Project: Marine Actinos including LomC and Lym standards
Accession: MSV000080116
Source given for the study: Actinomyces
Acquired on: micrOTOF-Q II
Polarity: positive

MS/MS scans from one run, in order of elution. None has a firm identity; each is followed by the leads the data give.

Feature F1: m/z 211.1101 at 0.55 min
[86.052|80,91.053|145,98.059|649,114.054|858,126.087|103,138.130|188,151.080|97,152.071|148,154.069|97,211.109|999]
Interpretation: Tentative formulas, best first: C10H15N2O3+ 0.21. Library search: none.

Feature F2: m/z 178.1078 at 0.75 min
[91.051|256,108.055|254 C5H6N3+ loss of C3H6N2,121.065|180,133.046|260,134.058|650,135.067|999 C6H7N4+ loss of C2H5N,136.073|219,163.085|250,176.093|192,178.110|757 C8H12N5+ precursor]
Interpretation: Ion C8H12N5+, likely [M+H]+ of C8H11N5; structure open.
Ranked candidates for C8H11N5 [M+H]+: N,N,9-trimethylpurin-6-amine, CN(C)c1ncnc2c1ncn2C, p=0.14; none of these, p=0.86

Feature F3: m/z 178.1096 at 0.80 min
[107.044|203,108.054|387 C5H6N3+ loss of C3H6N2,121.063|267,133.053|226,134.058|679,135.067|999 C6H7N4+ loss of C2H5N,136.069|192,162.080|180,163.087|209,178.109|589 C8H12N5+ precursor]
Interpretation: Ion C8H12N5+, likely [M+H]+ of C8H11N5; structure open.
Ranked candidates for C8H11N5 [M+H]+: N,N,9-trimethylpurin-6-amine, CN(C)c1ncnc2c1ncn2C, p=0.14; none of these, p=0.86

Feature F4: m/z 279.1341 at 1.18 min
[121.055|73,130.064|44 C9H8N+,143.123|48,147.092|999 C9H11N2+,148.090|126,164.095|305,165.085|106 C5H13N2O4+,208.069|127,219.125|48,259.101|53]
Interpretation: Ion C14H19N2O4+, likely [M+H]+ of C14H18N2O4; structure open.
Ranked candidates for C14H18N2O4 [M+H]+: alpha-ribazole, Cc1cc2ncn(C3OC(CO)C(O)C3O)c2cc1C, p=0.47; none of these, p=0.53

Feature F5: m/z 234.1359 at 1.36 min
[96.037|52,108.056|62 C5H6N3+,120.082|213 C8H10N+,133.052|238 C6H5N4+,145.051|55 C7H5N4+ loss of C4H11NO,150.078|999 C6H8N5+ loss of C5H8O,151.076|71,162.073|169,163.078|51,216.129|141]
Interpretation: Ion C11H16N5O+, likely [M+H]+ of C11H15N5O; structure open.

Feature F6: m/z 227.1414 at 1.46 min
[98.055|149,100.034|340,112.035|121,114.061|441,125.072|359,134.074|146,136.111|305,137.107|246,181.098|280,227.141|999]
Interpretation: Tentative composition C11H19N2O3+. This scan alone may not settle the call.

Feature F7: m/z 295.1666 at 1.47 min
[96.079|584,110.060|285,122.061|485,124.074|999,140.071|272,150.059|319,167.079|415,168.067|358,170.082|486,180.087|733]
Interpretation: Formula: undetermined. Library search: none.

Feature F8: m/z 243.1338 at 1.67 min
[100.038|999 C4H6NO2+,112.039|472 C5H6NO2+,120.082|194 C8H10N+,130.063|112,137.101|211,138.092|280 C8H12NO+,154.071|123,161.117|138 C8H17O3+ loss of C3H2N2O,165.101|106 C9H13N2O+ loss of C2H6O3,201.129|101]
Interpretation: Tentative composition C11H19N2O4+.
Ranked candidates for C11H18N2O4 [M+H]+: UNII-73HDP58ZFK, CC(=O)N(O)CCCCCN1C(=O)CCC1=O, p=0.23; none of these, p=0.77

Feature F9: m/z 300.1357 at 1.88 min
[157.077|312 C10H9N2+,169.075|221 C11H9N2+,185.070|306 C11H9N2O+,211.086|472 C13H11N2O+ loss of C3H7NO2,235.086|209 C15H11N2O+ loss of CH7NO2,239.084|240 C14H11N2O2+ loss of C2H7NO,247.087|194 C16H11N2O+ loss of 2 H2O + NH3,255.119|519,282.121|529 C16H16N3O2+ loss of H2O,283.112|999]
Interpretation: Tentative composition C16H18N3O3+.

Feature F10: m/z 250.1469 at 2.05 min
[93.064|149,122.064|131,123.073|162,134.098|172 C9H12N+,136.076|999 C8H10NO+,145.097|145,146.094|156,204.141|446 C13H18NO+ loss of CH2O2,214.124|121 C14H16NO+ loss of 2 H2O,232.137|556]
Interpretation: Tentative composition C14H20NO3+.

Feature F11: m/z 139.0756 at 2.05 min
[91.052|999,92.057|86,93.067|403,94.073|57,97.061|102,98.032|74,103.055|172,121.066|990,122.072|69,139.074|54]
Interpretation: Ion C8H11O2+, likely [M+H]+ of C8H10O2; structure open.

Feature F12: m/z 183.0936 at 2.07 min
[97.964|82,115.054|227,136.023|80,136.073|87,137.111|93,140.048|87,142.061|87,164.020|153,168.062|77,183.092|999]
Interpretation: Composition C12H11N2+; not identified further. This scan alone may not settle the call.

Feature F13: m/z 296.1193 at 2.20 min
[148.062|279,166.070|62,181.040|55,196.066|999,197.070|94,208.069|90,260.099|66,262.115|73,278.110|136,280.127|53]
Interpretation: Formula: undetermined. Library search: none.

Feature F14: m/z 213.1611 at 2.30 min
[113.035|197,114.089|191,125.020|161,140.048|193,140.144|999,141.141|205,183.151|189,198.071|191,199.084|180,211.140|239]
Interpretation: Tentative composition C11H21N2O2+. Some main peaks are unassigned, so the spectrum may be mixed.

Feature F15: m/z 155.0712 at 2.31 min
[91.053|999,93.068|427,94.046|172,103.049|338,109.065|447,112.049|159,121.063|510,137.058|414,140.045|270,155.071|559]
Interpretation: Composition C8H11O3+; not identified further.
